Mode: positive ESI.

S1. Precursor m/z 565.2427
(57.0729,1)
(159.0814,1)
(205.0397,1)
(215.1417,4) C15H19O+
(223.0507,20) C11H12O3P+
(241.0656,3)
(271.2058,4) C19H27O+
(279.1130,14)
(297.1264,2)
(335.1768,6)
(397.0537,6)
(453.1205,20) C21H27O7P2+ loss of C8H16
(507.5332,1)
(509.1814,85) C25H35O7P2+ loss of C4H8
(565.2424,100) C29H43O7P2+ precursor
Annotation: Tentative composition C29H43O7P2+. Retention time: 284 s.

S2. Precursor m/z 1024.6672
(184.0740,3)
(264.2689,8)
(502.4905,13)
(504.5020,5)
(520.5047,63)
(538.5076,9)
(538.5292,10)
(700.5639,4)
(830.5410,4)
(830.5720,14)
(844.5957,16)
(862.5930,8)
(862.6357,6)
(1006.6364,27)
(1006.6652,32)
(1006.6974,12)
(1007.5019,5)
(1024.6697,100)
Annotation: Tentative composition C52H98NO18+. Retention time: 344 s.

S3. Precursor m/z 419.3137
(57.0717,8)
(71.0886,14)
(85.1017,17) C6H13+
(125.0591,4)
(127.1489,10) C9H19+
(149.0226,100) C8H5O3+
(153.0582,11)
(167.0365,6)
(171.9181,4)
(192.8844,4)
(195.1151,4)
(210.8876,3)
(210.9518,2)
(262.9346,3)
(275.1638,29) C17H23O3+ loss of C9H20O
(293.1647,7)
(293.1962,3)
(419.3158,76) C26H43O4+ precursor
Annotation: Ion formula C26H43O4+; adduct and structure open. Class: Benzene and substituted derivatives. This scan alone may not settle the call. Retention time: 299 s.
Possible structures for C26H42O4 [M+H]+ (probability): 14% Diisononyl phthalate, CC(C)CCCCCCOC(=O)c1ccccc1C(=O)OCCCCCCC(C)C; 4% Octyl decyl phthalate, CCCCCCCCCCOC(=O)c1ccccc1C(=O)OCCCCCCCC; 3% Dinonyl phthalate, CCCCCCCCCOC(=O)c1ccccc1C(=O)OCCCCCCCCC; 79% something else

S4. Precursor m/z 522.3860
(57.0718,1)
(350.3760,53) C24H48N+ loss of C3H9O6P
(368.3846,21)
(448.3508,3) C24H51NO4P+ loss of C3H6O2
(487.3883,4)
(504.3846,22)
(522.3879,100) C27H57NO6P+ precursor
Annotation: Tentatively the lipid LPE O-22:1 (C27H56NO6P, [M+H]+). This scan alone may not settle the call. Retention time: 286 s.

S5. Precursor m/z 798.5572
(178.1222,1)
(184.0732,28) C5H15NO4P+
(391.2783,1)
(621.2811,1)
(623.3201,1)
(738.2556,1)
(780.5492,83) C44H79NO8P+ loss of H2O
(780.6217,1)
(798.5576,100) C44H81NO9P+ precursor
Annotation: Ion C44H81NO9P+, likely [M+H]+ of C44H80NO9P; structure open. Class: Glycerophospholipids. Retention time: 285 s.

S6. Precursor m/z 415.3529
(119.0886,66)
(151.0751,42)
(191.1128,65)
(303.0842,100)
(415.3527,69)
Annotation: Tentative composition C28H47O2+. This scan alone may not settle the call. Retention time: 302 s.

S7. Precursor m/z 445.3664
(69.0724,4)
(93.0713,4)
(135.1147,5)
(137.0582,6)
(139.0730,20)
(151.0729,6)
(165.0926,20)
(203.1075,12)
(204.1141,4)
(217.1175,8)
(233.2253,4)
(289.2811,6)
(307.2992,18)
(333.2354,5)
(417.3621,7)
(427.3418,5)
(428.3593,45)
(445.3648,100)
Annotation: Ion formula C29H49O3+; adduct and structure open. This scan alone may not settle the call. Retention time: 307 s.

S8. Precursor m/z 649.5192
(184.0720,56) C5H15NO4P+
(567.2962,6)
(589.2594,6)
(632.4056,10)
(643.2708,8)
(649.5217,100) C35H74N2O6P+ precursor
Annotation: Probably SM 30:0;O2, C35H73N2O6P, as [M+H]+. Retention time: 282 s.

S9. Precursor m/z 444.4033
(121.1003,9) C9H13+
(139.1105,33) C9H15O+
(166.0785,4)
(167.1114,4)
(185.1151,100)
(203.1283,16) C10H19O4+
(216.1177,6)
(268.2995,2)
(297.2304,5)
(315.2505,32) C18H35O4+ loss of C8H19N
(315.2754,5)
(427.3754,87) C26H51O4+ loss of NH3
Annotation: Ion C26H54NO4+, likely [M+NH4]+ of C26H50O4; structure open. Class: Fatty Acyls. Retention time: 340 s.
Possible structures for C26H50O4 [M+NH4]+ (probability): 30% Dioctyl sebacate, CCCCCCCCOC(=O)CCCCCCCCC(=O)OCCCCCCCC; 9% bis (2ethylhexyl) sebacate, CCCCC(CC)COC(=O)CCCCCCCCC(=O)OCC(CC)CCCC; 7% bis(6-methylheptyl) decanedioate, CC(C)CCCCCOC(=O)CCCCCCCCC(=O)OCCCCCC(C)C; 54% something else

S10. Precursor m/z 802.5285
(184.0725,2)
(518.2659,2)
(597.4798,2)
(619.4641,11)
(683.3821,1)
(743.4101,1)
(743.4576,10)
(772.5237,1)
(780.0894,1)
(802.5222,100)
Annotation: Mass differences fit C3H9N to 743.4576. Formula: undetermined. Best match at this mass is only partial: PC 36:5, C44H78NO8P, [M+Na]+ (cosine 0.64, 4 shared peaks). Retention time: 331 s.

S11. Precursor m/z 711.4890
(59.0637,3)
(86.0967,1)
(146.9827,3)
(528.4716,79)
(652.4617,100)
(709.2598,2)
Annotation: Tentative composition C42H67N2O7+. Another ion of the same compound would help confirm this. Retention time: 328 s.

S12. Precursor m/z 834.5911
(184.0722,9) C9H12O4+•
(224.2415,1)
(236.2348,10)
(264.2657,5)
(474.4617,6)
(492.4729,49) C32H62NO2+
(510.4835,9) C32H64NO3+
(649.5136,10)
(654.5292,2) C38H72NO7+ loss of C6H12O6
(757.4692,1)
(774.4723,2)
(775.4828,1)
(776.5161,2)
(776.5643,6)
(816.5721,51)
(816.6318,1)
(817.4957,2)
(834.5861,100) C44H84NO13+ precursor
Annotation: Ion formula C44H84NO13+; adduct and structure open. Class: Sphingolipids. Retention time: 316 s.

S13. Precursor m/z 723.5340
(146.9819,1)
(500.4792,1)
(518.4885,1)
(540.4719,28)
(664.4620,36) C36H68NNaO6P+ loss of C3H9N
(723.5351,100) C39H77N2NaO6P+ precursor
Annotation: Tentatively the lipid SM 34:2;O2 (C39H77N2O6P, [M+Na]+). Retention time: 318 s.

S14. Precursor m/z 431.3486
(55.0572,2)
(165.0915,8) C10H13O2+
(166.0965,5)
(167.0694,11) C9H11O3+
(431.3513,100) C28H47O3+ precursor
Annotation: Tentative composition C28H47O3+. Retention time: 305 s.

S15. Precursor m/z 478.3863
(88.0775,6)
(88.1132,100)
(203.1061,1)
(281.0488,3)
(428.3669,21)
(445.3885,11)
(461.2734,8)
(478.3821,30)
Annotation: Ion formula C29H52NO4+; adduct and structure open. This scan alone may not settle the call. Retention time: 303 s.

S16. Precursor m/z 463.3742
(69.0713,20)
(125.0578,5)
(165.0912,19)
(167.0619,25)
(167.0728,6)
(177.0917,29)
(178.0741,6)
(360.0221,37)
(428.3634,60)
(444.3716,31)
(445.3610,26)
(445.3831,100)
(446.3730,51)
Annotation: Tentative composition C29H51O4+. This scan alone may not settle the call. Retention time: 305 s.

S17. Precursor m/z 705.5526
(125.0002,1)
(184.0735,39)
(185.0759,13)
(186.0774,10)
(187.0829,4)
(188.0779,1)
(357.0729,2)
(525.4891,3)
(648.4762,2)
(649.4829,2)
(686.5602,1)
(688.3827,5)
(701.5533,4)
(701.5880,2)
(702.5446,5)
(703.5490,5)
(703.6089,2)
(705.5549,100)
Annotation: Tentatively the lipid SM 33:1;O3 (C38H77N2O7P, [M+H]+). Retention time: 318 s.

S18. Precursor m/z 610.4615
(165.0900,30) C10H13O2+
(184.0695,3)
(221.0876,5)
(267.0004,4)
(268.9874,2)
(281.0486,5)
(355.0713,23)
(400.9761,10)
(431.3883,86) C29H51O2+ loss of C6H13NO5
(490.2459,4)
(592.4567,4) C35H62NO6+ loss of H2O
(593.4460,6)
(610.4638,100) C35H64NO7+ precursor
Annotation: Tentatively Cc1c(C)c2c(c(C)c1OC1OC(CO)C(O)C(O)C1O)CCC(C)(CCCC(C)CCCC(C)CCCC(C)C)O2 or a related isomer (C35H60O7, [M+NH4]+). Class: Prenol lipids. This scan alone may not settle the call. Retention time: 303 s.
Possible structures for C35H60O7 [M+NH4]+ (probability): 61% Cc1c(C)c2c(c(C)c1OC1OC(CO)C(O)C(O)C1O)CCC(C)(CCCC(C)CCCC(C)CCCC(C)C)O2; 5% Cc1c(C)c2c(c(C)c1OC1OC(C(O)CO)C(O)C1O)CCC(C)(CCCC(C)CCCC(C)CCCC(C)C)O2; 34% something else

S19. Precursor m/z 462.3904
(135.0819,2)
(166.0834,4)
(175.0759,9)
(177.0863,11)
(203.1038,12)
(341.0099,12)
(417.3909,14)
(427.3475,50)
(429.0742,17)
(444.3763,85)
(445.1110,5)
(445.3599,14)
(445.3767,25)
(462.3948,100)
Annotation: Tentative composition C29H52NO3+. This scan alone may not settle the call. Retention time: 307 s.

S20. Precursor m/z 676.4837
(124.9974,6)
(184.0733,44) C5H15NO4P+
(616.4056,11) C33H61O8P+•
(676.4874,100) C36H71NO8P+ precursor
Annotation: Ion C36H71NO8P+, likely [M+H]+ of C36H70NO8P; structure open. Class: Glycerophospholipids. Retention time: 282 s.

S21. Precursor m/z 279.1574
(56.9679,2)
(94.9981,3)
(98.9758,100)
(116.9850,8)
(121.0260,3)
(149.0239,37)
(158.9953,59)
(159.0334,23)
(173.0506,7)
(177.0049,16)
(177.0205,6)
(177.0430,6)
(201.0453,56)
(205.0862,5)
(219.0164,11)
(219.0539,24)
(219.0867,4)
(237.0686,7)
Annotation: Probably not a sample metabolite as such: calcium adduct ion, CaC10H27N2O4+. Retention time: 304 s.

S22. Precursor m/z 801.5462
(203.1429,7) C14H19O+
(219.1737,100) C15H23O+
(219.9260,1)
(220.1432,2)
(566.3549,2)
(616.3337,1)
(672.3936,2)
(728.4580,8) C44H62N3O6+ loss of C4H11N
(784.5191,36) C48H70N3O6+ loss of NH3
(798.9720,3)
(801.5440,57) C48H73N4O6+ precursor
Annotation: [M+NH4]+ of C48H69N3O6; best candidate, uncertain: Irganox 3114, CC(C)(C)c1cc(Cn2c(=O)n(Cc3cc(C(C)(C)C)c(O)c(C(C)(C)C)c3)c(=O)n(Cc3cc(C(C)(C)C)c(O)c(C(C)(C)C)c3)c2=O)cc(C(C)(C)C)c1O. Class: Benzene and substituted derivatives. Retention time: 341 s.
Possible structures for C48H69N3O6 [M+NH4]+ (probability): 66% Irganox 3114, CC(C)(C)c1cc(Cn2c(=O)n(Cc3cc(C(C)(C)C)c(O)c(C(C)(C)C)c3)c(=O)n(Cc3cc(C(C)(C)C)c(O)c(C(C)(C)C)c3)c2=O)cc(C(C)(C)C)c1O; 34% something else

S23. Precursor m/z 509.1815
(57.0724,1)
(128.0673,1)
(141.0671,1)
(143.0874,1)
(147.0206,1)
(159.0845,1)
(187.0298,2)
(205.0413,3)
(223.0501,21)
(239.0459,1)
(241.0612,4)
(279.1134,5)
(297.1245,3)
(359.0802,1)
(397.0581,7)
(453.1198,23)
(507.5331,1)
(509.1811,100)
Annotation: Likely metal adduct ion. Retention time: 286 s.

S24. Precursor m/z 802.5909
(125.0016,1)
(184.0730,45) C5H15NO4P+
(219.1746,1)
(784.5775,100) C44H83NO8P+ loss of H2O
Annotation: Probably PC 36:2;O, C44H84NO9P, as [M+H]+. This scan alone may not settle the call. Retention time: 308 s.

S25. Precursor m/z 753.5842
(146.9814,7)
(184.0725,39) C5H15NO4P+
(466.2330,3)
(547.4656,4)
(548.4706,14)
(569.4470,12)
(570.4523,56)
(693.4222,3)
(693.4449,8)
(694.4426,81)
(751.1059,5)
(753.5788,100)
Annotation: Tentative composition C43H82N2O6P+. Retention time: 338 s.

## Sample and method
Organism: Homo sapiens
Run details: clinical group: control; material: plasma
Study: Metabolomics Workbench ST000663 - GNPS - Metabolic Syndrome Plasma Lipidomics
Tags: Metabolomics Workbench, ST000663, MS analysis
